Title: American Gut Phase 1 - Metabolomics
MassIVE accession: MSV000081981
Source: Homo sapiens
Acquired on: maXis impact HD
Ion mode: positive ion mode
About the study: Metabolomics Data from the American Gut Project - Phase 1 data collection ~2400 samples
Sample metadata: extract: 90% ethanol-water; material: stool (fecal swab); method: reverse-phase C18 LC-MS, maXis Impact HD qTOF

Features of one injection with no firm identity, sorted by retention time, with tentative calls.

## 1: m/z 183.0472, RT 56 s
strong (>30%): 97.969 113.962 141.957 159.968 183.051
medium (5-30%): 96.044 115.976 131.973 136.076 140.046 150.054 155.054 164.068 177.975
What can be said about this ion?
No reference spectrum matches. No confident formula.

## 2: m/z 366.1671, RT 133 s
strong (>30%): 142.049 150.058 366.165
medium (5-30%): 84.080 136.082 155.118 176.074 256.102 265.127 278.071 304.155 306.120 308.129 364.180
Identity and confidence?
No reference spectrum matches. No confident formula. By mass alone: 142.049 C6H8NO3+, 84.080 C5H10N+.

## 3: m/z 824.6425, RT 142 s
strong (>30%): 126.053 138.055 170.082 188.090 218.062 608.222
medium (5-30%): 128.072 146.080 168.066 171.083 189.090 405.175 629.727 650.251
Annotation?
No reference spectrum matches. No confident formula. By mass alone: 146.080 C6H12NO3+, 138.055 C7H8NO2+.

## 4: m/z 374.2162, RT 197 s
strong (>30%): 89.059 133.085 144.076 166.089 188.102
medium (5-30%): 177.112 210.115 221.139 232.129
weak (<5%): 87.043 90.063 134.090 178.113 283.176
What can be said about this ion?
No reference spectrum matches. Candidate ion formulas, none certain: C18H32NO7+, score 0.41. By mass alone: 89.059 C4H9O2+.

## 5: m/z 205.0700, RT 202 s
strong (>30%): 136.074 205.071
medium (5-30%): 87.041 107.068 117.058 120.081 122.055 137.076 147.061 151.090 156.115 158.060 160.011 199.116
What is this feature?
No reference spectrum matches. No confident formula. Losses from the precursor: C2H7N to 160.011.

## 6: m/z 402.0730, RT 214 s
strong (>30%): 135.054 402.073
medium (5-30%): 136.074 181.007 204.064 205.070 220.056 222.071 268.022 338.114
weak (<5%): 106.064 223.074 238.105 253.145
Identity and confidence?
[M+H]+ of C16H14F3N3O4S; best candidate, uncertain: Cc1c(OCC(F)(F)F)ccnc1CS(=O)(=O)c1nc2ccc(O)cc2[nH]1. Class: Benzimidazoles. Estimated probability 0.68.
Ranked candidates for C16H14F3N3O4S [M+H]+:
  Cc1c(OCC(F)(F)F)ccnc1CS(=O)(=O)c1nc2ccc(O)cc2[nH]1, p=0.68
  Cc1c(OCC(F)(F)F)cc[n+]([O-])c1CS(=O)(=O)c1nc2ccccc2[nH]1, p=0.04
  none of these, p=0.28
Fragment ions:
  402.073 precursor
  136.074 C8H10NO+
  106.064 C7H8N+

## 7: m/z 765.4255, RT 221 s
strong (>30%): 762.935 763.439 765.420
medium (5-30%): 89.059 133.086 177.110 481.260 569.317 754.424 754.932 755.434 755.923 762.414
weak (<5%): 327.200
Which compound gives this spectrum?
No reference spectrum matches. No confident formula. By mass alone: 133.086 C6H13O3+, 89.059 C4H9O2+.

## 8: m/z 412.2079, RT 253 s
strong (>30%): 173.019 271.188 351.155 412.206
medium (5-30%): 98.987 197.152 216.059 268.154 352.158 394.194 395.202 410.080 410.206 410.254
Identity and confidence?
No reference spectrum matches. Candidate ion formulas, none certain: C19H30N3O7+, score 0.20. Losses from the precursor: H2O to 394.194, C2H8NO4P to 271.188.

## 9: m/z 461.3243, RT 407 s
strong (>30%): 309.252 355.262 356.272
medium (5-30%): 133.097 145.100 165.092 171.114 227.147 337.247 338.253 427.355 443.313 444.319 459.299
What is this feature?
Ion formula C28H45O5+; adduct and structure open.

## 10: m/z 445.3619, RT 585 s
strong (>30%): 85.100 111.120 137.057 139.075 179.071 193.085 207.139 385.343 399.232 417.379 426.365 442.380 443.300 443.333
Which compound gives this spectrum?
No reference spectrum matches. No confident formula. By mass alone: 85.100 C6H13+.

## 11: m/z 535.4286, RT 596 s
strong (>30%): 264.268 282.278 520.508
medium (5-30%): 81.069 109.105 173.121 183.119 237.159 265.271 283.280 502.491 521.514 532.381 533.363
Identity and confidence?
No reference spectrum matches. No confident formula. By mass alone: 81.069 C6H9+.

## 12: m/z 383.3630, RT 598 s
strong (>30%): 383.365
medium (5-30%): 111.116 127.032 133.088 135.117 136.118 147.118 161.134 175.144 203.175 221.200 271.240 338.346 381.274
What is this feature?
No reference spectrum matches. No confident formula. By mass alone: 135.117 C10H15+, 111.116 C8H15+.

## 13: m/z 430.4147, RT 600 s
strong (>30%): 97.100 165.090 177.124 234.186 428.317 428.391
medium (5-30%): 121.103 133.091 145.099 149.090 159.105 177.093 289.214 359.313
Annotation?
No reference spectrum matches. No confident formula. By mass alone: 149.090 C5H13N2O3+, 97.100 C7H13+.

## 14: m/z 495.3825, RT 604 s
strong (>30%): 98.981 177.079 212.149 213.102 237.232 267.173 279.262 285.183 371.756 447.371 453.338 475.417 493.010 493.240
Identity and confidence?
Tentative composition C31H52NaO3+. Another ion of the same compound would help confirm this.
